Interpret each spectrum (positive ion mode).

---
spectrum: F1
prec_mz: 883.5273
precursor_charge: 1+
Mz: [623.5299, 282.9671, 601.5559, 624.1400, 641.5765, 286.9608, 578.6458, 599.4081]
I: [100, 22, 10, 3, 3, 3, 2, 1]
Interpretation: Ion C45H81NaO13P+, likely [M+Na]+ of C45H81O13P; structure open. This scan alone may not settle the call. Observed at 51.1 min.

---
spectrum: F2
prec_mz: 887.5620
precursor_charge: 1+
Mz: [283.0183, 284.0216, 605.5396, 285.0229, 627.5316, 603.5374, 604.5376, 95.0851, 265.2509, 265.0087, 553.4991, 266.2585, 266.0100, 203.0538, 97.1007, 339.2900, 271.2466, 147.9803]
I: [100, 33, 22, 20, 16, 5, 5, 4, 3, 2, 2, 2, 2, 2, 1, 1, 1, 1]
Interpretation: Ion C45H85NaO13P+, likely [M+Na]+ of C45H85O13P; structure open. Class: Glycerophospholipids. This scan alone may not settle the call. Observed at 51.2 min.

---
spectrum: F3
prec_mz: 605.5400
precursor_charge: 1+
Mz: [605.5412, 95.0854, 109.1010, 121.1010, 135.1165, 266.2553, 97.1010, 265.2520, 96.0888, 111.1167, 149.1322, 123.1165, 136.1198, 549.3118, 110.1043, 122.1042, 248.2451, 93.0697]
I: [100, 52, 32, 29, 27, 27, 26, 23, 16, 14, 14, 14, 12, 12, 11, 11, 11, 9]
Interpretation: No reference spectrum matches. No confident formula. Small ions: 121.1010 C9H13+, 109.1010 C8H13+, 95.0854 C7H11+. Observed at 51.3 min.

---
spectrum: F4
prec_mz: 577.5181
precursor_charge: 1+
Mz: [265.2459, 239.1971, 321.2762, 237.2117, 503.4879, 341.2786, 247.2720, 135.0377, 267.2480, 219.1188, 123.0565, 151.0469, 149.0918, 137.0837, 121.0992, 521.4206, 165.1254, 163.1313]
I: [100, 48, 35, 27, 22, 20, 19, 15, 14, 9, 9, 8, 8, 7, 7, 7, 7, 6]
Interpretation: The ion is C37H69O4+. This scan alone may not settle the call. Observed at 51.5 min.

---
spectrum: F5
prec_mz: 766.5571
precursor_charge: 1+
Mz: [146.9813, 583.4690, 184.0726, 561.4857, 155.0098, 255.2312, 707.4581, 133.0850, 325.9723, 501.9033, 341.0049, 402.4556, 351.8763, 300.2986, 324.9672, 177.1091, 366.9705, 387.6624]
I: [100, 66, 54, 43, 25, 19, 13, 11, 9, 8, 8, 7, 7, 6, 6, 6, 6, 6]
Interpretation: Best ion formula, uncertain: C40H81NO10P+. This scan alone may not settle the call. Observed at 51.6 min.

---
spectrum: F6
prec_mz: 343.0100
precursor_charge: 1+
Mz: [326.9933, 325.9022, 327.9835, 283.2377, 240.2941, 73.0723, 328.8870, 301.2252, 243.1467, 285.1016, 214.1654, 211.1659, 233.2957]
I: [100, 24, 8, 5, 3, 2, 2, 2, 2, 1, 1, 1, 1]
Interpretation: Reads as inorganic or metal-containing ion. This scan alone may not settle the call. Observed at 51.6 min.

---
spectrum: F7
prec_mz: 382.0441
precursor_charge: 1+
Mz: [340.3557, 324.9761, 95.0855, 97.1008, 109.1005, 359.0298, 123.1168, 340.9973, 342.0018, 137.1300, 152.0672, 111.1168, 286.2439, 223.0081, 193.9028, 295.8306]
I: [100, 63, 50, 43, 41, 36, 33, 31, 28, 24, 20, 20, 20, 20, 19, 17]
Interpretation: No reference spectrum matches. No confident formula. Small ions: 109.1005 C8H13+, 97.1008 C7H13+, 95.0855 C7H11+. Observed at 51.7 min.

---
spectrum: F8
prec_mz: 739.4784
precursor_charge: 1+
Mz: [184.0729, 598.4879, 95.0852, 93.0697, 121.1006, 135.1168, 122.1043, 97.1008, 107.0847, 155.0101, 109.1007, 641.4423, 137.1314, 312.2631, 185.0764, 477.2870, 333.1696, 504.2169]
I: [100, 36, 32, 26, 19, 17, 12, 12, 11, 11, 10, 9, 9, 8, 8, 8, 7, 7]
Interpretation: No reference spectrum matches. No confident formula. Small ions: 121.1006 C9H13+, 95.0852 C7H11+, 93.0697 C7H9+. Observed at 52.2 min.

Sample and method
Sample origin: Homo sapiens
MS platform: LTQ Orbitrap Velos
This injection: material: primary human airway epithelial cells; time: 36 h; treatment: mock infection; method: lipidomics, positive mode, LTQ Orbitrap Velos, HSS T3 column; extract: MPLEx chloroform/methanol, organic phase
Project: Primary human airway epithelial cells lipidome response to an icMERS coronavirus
